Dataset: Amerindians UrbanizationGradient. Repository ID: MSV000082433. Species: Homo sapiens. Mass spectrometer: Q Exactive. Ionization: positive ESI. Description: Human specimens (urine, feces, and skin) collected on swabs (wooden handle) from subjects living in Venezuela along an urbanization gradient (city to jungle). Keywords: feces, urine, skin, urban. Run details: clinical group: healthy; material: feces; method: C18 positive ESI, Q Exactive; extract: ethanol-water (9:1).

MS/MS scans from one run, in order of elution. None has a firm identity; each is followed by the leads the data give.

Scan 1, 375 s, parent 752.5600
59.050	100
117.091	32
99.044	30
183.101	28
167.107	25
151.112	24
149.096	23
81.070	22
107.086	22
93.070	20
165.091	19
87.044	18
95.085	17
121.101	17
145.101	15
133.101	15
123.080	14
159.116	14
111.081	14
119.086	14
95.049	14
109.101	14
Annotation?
Ion formula probably C43H79NO7P+. A better scan would help confirm this. Estimated probability 0.70.
Peak assignments: 59.050: C3H7O+ | 81.070: C6H9+ | 87.044: C4H7O2+ | 93.070: C7H9+ | 95.049: C6H7O+ | 95.085: C7H11+ | 99.044: C5H7O2+ | 107.086: C8H11+ | 109.101: C8H13+ | 111.081: C7H11O+ | 117.091: C6H13O2+ | 119.086: C9H11+ | 145.101: C11H13+ | 151.112: C10H15O+ | 159.116: C12H15+ | 165.091: C10H13O2+ | 167.107: C10H15O2+ | 183.101: C10H15O3+

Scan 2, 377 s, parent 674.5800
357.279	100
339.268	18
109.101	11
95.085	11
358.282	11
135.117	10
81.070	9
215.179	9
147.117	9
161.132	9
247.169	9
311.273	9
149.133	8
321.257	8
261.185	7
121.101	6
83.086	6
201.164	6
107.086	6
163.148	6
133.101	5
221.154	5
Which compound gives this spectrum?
Fragments with one fitting formula: 163.148 C12H19+, 161.132 C12H17+, 149.133 C11H17+, 147.117 C11H15+, 109.101 C8H13+, 107.086 C8H11+, 95.085 C7H11+, 83.086 C6H11+, 81.070 C6H9+. Formula candidates: C41H76N3O4+ (100% of fragment height). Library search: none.

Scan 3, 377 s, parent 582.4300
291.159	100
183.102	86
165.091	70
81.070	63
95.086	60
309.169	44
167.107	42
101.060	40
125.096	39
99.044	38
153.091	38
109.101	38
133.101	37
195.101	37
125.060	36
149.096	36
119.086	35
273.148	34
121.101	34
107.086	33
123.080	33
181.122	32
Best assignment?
Fragments with one fitting formula: 119.086 C9H11+, 109.101 C8H13+, 107.086 C8H11+, 95.086 C7H11+, 81.070 C6H9+. No confident formula. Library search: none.
